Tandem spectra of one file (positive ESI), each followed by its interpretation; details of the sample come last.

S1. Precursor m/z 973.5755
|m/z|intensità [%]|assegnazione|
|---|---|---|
|263.0425|1||
|319.1051|11|C17H16N2NaO3+|
|375.1668|100||
|431.2282|38||
|487.2890|5||
Best ion formula, uncertain: C54H82N2NaO12+. A better scan would help confirm this. Estimated probability 0.69. It comes off at 2.7 min.

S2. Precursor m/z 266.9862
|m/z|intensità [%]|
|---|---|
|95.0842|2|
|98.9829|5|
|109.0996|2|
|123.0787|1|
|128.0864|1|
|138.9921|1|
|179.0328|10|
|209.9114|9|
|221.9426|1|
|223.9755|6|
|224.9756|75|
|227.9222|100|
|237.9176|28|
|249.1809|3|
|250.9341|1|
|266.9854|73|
Reads as inorganic or metal-containing ion. Estimated probability 0.80. It comes off at 2.1 min.

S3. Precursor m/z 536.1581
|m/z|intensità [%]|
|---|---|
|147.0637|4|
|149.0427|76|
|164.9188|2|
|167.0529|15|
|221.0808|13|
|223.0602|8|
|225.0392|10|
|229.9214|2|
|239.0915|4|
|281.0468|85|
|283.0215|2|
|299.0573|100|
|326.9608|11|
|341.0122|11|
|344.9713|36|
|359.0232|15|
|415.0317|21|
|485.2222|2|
Reads as siloxane background ion. Estimated probability 0.95. It comes off at 4.0 min.

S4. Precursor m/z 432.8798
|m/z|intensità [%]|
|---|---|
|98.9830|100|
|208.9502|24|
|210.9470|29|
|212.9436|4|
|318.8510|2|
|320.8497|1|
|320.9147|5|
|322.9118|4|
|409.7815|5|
Reads as inorganic or metal-containing ion. Estimated probability 0.80. It comes off at 2.2 min.

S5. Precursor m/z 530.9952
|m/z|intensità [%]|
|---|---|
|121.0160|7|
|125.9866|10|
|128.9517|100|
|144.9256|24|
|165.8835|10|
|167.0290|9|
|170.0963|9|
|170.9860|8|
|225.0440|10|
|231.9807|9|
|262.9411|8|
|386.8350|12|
Reads as inorganic or metal-containing ion. Estimated probability 0.65. It comes off at 3.3 min.

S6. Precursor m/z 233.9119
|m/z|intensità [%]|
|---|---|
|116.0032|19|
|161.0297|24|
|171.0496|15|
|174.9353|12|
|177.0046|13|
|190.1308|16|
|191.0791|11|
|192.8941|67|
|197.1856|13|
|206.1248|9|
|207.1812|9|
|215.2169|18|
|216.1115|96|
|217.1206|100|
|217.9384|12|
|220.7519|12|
Reads as inorganic or metal-containing ion. A better scan would help confirm this. Estimated probability 0.78. It comes off at 2.1 min.

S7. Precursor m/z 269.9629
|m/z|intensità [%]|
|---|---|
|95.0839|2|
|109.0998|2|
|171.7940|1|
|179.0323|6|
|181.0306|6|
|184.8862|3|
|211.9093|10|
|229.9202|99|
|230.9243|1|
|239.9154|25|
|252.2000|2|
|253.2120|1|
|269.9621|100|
Reads as inorganic or metal-containing ion. Estimated probability 0.80. It comes off at 2.3 min.

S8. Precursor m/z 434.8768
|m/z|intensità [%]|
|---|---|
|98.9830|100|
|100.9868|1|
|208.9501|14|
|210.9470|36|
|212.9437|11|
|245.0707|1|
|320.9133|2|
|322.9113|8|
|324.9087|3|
Reads as inorganic or metal-containing ion. Estimated probability 0.80. It comes off at 5.3 min.

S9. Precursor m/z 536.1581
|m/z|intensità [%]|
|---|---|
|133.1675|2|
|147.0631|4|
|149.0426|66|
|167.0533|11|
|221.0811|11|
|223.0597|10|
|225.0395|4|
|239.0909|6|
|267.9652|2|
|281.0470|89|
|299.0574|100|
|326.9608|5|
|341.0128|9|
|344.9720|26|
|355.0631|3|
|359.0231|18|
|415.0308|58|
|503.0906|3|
Reads as siloxane background ion. Estimated probability 0.95. It comes off at 5.0 min.

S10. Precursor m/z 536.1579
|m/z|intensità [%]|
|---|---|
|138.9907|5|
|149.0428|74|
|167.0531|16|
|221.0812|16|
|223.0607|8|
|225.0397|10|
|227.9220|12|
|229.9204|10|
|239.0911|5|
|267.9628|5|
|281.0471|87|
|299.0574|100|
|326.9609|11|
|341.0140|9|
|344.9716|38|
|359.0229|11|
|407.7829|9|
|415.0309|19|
Reads as siloxane background ion. Estimated probability 0.95. It comes off at 2.5 min.

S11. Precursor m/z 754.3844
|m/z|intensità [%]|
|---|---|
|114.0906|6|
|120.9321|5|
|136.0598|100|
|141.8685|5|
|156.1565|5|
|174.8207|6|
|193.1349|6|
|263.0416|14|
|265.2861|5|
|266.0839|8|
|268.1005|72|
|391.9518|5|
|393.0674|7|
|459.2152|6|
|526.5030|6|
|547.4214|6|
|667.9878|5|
Ranked ion formulas (unconfirmed): C38H62NO10P2+, score 0.09. It comes off at 2.7 min.

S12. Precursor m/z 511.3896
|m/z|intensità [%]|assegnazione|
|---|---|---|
|133.0834|15||
|147.8170|6||
|147.8663|6||
|210.0469|10||
|249.0583|8||
|261.0287|7||
|348.8893|6||
|399.7034|7||
|401.7021|6||
|420.4635|5||
|435.3256|31|C30H43O2+ (loss of C2H8N2O)|
|453.3369|100|C30H45O3+ (loss of C2H6N2)|
|467.7975|6||
Best ion formula, uncertain: C32H51N2O3+. Estimated probability 0.51. It comes off at 3.9 min.

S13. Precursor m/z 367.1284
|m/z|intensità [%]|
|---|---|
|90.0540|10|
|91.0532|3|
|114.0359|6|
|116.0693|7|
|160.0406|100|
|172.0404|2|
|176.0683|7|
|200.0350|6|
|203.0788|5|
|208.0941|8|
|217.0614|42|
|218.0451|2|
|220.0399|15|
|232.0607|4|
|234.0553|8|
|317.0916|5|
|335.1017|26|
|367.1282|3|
Ranked ion formulas (unconfirmed): C12H23N4O7S+, score 0.12. Losses from the precursor: CH4O to 335.1017. It comes off at 2.7 min.

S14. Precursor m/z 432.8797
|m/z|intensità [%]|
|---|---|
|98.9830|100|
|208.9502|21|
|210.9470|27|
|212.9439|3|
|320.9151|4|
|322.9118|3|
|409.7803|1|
Reads as inorganic or metal-containing ion. Estimated probability 0.80. It comes off at 4.4 min.

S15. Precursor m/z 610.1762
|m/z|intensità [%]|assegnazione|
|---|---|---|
|114.0898|12||
|149.0427|17||
|221.0812|29|C12H13O4+|
|228.1565|4||
|239.0916|11|C12H15O5+|
|266.9961|4||
|281.0468|14||
|285.0062|30||
|299.0574|18||
|341.2390|4||
|344.9714|4||
|355.0650|100|C15H15O10+|
|400.9786|9||
|415.0318|8||
|418.9890|6||
|453.1427|5||
|509.2047|8||
|565.2681|5||
Best ion formula, uncertain: C27H32NO15+. A better scan would help confirm this. Estimated probability 0.76. It comes off at 2.6 min.

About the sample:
Species: Homo sapiens
Acquired on: LTQ Orbitrap Velos
Preparation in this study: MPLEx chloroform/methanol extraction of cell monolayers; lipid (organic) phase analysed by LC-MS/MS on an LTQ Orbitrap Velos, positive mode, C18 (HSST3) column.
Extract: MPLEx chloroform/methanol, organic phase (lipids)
Strain: Calu-3
Material: cultured lung cells, lipid extract
Method: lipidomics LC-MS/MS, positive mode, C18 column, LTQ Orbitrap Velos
Time: 48 h
Treatment: mock infection
Title: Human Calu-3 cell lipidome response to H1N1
